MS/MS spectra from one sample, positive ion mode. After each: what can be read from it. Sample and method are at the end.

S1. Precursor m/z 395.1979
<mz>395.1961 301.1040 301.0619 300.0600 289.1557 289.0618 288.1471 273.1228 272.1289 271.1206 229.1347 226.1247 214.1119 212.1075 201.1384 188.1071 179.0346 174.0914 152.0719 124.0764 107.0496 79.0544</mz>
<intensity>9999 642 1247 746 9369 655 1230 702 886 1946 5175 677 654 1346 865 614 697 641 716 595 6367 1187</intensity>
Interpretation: C23H27N2O4+; most likely C23H26N2O4 as [M+H]+. No structure assigned. Estimated probability 0.89. Observed at 6.1 min.

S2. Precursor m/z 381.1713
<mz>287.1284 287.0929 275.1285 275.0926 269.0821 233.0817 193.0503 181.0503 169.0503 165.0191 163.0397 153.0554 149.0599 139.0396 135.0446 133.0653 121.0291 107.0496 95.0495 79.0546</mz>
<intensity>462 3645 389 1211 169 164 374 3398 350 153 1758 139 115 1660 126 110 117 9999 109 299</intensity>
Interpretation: Candidate ion formulas, none certain: C23H25O5+, score 0.68. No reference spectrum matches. Observed at 6.1 min.

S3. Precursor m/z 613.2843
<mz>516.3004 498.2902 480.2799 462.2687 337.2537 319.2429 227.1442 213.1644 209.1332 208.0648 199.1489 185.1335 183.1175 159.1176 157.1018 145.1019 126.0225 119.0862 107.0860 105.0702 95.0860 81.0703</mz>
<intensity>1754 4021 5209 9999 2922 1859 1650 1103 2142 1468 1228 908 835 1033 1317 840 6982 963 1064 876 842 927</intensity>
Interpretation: [M+NH4]+ of C26H45NO10S2; a weak lead is 3-Sulfocholyltaurine, CC(CCC(=O)NCCS(=O)(=O)O)C1CCC2C3C(O)CC4CC(OS(=O)(=O)O)CCC4(C)C3CC(O)C12C or something close to it. Estimated probability 0.52. Observed at 6.2 min.
Chance of each structure for C26H45NO10S2 [M+NH4]+: 0.26 3-Sulfocholyltaurine, CC(CCC(=O)NCCS(=O)(=O)O)C1CCC2C3C(O)CC4CC(OS(=O)(=O)O)CCC4(C)C3CC(O)C12C | 0.16 CC(CCC(=O)NCCS(=O)(=O)O)C1CCC2C3C(OS(=O)(=O)O)CC4CC(O)CCC4(C)C3CC(O)C12C | 0.58 not listed

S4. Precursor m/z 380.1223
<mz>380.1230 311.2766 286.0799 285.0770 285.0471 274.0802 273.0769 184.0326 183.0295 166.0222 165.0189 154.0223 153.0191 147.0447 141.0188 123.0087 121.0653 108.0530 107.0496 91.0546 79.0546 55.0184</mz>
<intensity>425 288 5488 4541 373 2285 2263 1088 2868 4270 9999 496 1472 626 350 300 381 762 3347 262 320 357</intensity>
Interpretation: C22H19O6+; most likely C22H18O6 as [M+H]+. No structure assigned. What was isolated is the M+1 isotope of that ion. Estimated probability 0.77. Observed at 6.2 min.

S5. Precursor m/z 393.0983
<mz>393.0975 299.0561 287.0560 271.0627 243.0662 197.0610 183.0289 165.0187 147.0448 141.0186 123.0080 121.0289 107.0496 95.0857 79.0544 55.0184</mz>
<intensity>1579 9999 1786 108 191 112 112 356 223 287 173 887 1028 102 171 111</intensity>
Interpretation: [M+H]+ of C22H16O7; a weak lead is 8-C-p-Hydroxybenzylkaempferol, O=c1c(O)c(-c2ccc(O)cc2)oc2c(Cc3ccc(O)cc3)c(O)cc(O)c12 or something close to it. Estimated probability 0.52. Observed at 6.2 min.
Chance of each structure for C22H16O7 [M+H]+: 0.41 8-C-p-Hydroxybenzylkaempferol, O=c1c(O)c(-c2ccc(O)cc2)oc2c(Cc3ccc(O)cc3)c(O)cc(O)c12 | 0.59 not listed

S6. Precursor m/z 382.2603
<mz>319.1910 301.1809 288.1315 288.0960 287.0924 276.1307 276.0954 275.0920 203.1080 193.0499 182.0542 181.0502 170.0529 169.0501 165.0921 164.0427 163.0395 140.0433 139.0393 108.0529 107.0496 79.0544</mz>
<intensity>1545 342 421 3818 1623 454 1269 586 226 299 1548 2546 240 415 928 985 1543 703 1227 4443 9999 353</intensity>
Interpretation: Composition C21H36NO5+; not identified further. This scan alone may not settle the call. Estimated probability 0.97. Observed at 6.2 min.

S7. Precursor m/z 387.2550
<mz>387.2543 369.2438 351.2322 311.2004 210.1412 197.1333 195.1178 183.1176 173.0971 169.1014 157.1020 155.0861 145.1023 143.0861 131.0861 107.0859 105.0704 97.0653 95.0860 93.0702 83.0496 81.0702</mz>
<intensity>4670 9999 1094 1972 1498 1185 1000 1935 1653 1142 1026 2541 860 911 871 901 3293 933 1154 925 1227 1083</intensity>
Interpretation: Precursor loses H2O to 369.2438, 2 H2O to 351.2322. Composition C24H35O4+; not identified further. This scan alone may not settle the call. Estimated probability 0.98. Observed at 6.2 min.
Chance of each structure: 0.27 12alpha-hydroxy-3-oxochola-4,6-dien-24-oate, CC(CCC(=O)O)C1CCC2C3C=CC4=CC(=O)CCC4(C)C3CC(O)C12C as [M+H]+ | 0.04 7alpha,12alpha-dihydroxy-3-oxochol-4-en-24-oate, CC(CCC(=O)O)C1CCC2C3C(O)CC4=CC(=O)CCC4(C)C3CC(O)C12C as [M+H-H2O]+ | 0.69 not listed

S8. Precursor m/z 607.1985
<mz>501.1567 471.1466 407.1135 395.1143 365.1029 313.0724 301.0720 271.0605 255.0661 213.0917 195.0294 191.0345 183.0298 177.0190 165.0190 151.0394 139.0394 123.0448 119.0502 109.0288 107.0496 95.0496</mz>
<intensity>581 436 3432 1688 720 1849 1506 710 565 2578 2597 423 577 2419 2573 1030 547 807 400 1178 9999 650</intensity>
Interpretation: C36H31O9+; most likely C36H30O9 as [M+H]+. No structure assigned. Estimated probability 0.83. Observed at 6.3 min.

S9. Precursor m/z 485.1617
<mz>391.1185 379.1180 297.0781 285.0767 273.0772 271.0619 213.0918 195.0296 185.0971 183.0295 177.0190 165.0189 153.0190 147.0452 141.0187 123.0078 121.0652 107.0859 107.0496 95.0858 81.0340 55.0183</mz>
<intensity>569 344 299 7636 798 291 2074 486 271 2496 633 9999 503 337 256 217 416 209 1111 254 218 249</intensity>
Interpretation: Ion formula probably C29H25O7+. Estimated probability 0.54. Observed at 6.3 min.

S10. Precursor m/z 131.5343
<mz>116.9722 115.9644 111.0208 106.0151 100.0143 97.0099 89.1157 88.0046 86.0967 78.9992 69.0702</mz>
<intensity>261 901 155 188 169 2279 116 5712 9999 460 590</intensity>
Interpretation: Formula: undetermined. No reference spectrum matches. Observed at 6.3 min.

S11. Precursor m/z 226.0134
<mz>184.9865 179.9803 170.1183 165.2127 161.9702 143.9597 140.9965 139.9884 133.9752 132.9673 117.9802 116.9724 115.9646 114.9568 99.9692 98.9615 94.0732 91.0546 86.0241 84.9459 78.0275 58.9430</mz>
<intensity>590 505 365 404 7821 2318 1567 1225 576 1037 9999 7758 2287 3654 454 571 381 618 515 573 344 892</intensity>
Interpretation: Reads as inorganic or metal-containing ion. Estimated probability 0.80. Observed at 6.3 min.

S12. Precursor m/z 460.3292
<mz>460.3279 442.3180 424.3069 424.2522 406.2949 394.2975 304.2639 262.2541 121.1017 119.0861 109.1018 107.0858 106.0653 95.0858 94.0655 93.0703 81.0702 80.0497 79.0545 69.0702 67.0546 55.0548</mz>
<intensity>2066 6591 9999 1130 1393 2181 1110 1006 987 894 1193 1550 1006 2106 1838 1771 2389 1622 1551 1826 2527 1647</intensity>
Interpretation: Precursor loses H2O to 442.3180, 2 H2O to 424.3069, 3 H2O to 406.2949. Ion formula probably C24H46NO7+. This scan alone may not settle the call. Estimated probability 0.74. Observed at 6.4 min.

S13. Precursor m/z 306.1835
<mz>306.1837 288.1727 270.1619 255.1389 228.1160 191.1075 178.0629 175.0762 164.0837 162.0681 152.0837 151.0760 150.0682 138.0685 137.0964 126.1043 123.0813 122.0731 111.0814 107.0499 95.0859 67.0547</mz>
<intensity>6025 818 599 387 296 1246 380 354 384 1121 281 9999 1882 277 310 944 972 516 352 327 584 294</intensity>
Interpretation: Low-mass fragments fit 95.0859 C7H11+. Candidate ion formulas, none certain: C16H24N3O3+, score 0.69. If right, neutral C16H23N3O3, [M+H]+. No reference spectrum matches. Observed at 6.4 min.

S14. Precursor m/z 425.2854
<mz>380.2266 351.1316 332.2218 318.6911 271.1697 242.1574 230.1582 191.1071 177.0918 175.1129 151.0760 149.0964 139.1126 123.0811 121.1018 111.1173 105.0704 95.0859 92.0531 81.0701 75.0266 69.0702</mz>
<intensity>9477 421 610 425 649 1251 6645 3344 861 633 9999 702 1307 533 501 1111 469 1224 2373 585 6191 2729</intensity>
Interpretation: Precursor loses C2H7N to 380.2266. Low-mass fragments fit 111.1173 C8H15+, 95.0859 C7H11+, 69.0702 C5H9+. Candidate ion formulas, none certain: C23H41N2O3S+, score 0.30. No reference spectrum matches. Observed at 6.5 min.

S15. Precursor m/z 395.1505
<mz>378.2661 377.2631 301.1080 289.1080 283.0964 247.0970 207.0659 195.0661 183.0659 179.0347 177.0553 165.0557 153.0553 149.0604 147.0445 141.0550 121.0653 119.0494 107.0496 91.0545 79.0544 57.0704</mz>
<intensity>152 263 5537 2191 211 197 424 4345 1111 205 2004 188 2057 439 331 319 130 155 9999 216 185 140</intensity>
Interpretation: [M+H]+ of C23H22O6; best candidate, uncertain: COc1cc(O)c(Cc2ccccc2O)c(O)c1C(=O)CCc1ccc(O)cc1. Estimated probability 0.60. Observed at 6.5 min.
Chance of each structure for C23H22O6 [M+H]+: 0.60 COc1cc(O)c(Cc2ccccc2O)c(O)c1C(=O)CCc1ccc(O)cc1 | 0.40 not listed

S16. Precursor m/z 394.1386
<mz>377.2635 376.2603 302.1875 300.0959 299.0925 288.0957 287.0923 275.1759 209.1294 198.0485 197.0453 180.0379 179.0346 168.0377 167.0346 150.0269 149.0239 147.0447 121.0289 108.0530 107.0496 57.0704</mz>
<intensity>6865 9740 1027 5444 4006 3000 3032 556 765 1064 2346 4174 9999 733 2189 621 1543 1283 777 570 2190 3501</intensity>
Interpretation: C23H21O6+; most likely C23H20O6 as [M+H]+. No structure assigned. What was isolated is the M+1 isotope of that ion. Estimated probability 0.89. Observed at 6.5 min.

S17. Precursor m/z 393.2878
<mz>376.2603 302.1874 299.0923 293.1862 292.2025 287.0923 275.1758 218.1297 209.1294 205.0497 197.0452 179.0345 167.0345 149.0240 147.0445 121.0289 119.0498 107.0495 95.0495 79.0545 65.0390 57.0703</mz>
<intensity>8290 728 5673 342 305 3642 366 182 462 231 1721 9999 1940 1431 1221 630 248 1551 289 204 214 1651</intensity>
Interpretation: Precursor loses NH3 to 376.2603. Composition C21H37N4O3+; not identified further. Observed at 6.6 min.

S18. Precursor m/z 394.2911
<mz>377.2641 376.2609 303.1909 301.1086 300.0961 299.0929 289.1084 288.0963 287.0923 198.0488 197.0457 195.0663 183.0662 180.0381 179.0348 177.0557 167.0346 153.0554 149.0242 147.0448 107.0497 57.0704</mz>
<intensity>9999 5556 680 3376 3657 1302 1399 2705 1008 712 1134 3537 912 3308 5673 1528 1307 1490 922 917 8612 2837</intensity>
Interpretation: Precursor loses NH3 to 377.2641. Ion formula probably C21H37N4O3+. What was isolated is the M+1 isotope of that ion. Observed at 6.6 min.

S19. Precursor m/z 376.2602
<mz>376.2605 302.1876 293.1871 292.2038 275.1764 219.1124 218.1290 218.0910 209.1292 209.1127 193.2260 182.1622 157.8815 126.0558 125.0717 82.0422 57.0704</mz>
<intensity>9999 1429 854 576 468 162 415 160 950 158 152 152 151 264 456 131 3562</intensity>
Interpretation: Likely CC(C)(C)C(=O)Nc1cc(NC(=O)C(C)(C)C)cc(NC(=O)C(C)(C)C)c1 (C21H33N3O3, [M+H]+). Estimated probability 0.74. Observed at 6.6 min.
Chance of each structure for C21H33N3O3 [M+H]+: 0.74 CC(C)(C)C(=O)Nc1cc(NC(=O)C(C)(C)C)cc(NC(=O)C(C)(C)C)c1 | 0.26 not listed

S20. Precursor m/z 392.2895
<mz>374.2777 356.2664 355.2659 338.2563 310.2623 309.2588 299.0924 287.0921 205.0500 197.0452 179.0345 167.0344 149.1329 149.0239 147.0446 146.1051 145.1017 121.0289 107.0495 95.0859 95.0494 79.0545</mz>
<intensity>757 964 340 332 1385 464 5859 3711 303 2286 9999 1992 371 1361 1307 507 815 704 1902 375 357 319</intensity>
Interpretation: Ion formula probably C22H38N3O3+. This scan alone may not settle the call. Some main peaks are unassigned, so the spectrum may be mixed. Observed at 6.6 min.

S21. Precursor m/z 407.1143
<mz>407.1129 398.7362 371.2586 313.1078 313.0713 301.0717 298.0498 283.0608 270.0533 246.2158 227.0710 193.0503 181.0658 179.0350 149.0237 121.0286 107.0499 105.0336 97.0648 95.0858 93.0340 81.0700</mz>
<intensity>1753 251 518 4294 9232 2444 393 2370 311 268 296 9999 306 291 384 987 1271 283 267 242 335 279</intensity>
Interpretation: C23H19O7+; most likely C23H18O7 as [M+H]+. No structure assigned. Estimated probability 0.82. Observed at 6.6 min.
Chance of each structure for C23H18O7 [M+H]+: 0.13 COc1cc(O)c2c(=O)c(O)c(-c3ccc(O)cc3)oc2c1Cc1ccccc1O (in silico) | 0.03 COc1cc(O)c2c(=O)c(O)c(-c3ccc(O)cc3)oc2c1Cc1ccc(O)cc1 (in silico) | 0.84 not listed

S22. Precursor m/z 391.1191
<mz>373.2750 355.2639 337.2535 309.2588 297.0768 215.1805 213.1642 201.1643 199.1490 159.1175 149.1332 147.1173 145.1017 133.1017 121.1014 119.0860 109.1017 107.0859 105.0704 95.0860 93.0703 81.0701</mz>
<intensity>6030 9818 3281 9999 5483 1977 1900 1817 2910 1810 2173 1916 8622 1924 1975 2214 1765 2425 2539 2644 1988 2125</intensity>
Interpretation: Low-mass fragments fit 145.1017 C11H13+, 105.0704 C8H9+, 95.0860 C7H11+. Formula: undetermined. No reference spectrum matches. Observed at 6.6 min.

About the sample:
Organism: Mus musculus
Instrument: Q Exactive
Study: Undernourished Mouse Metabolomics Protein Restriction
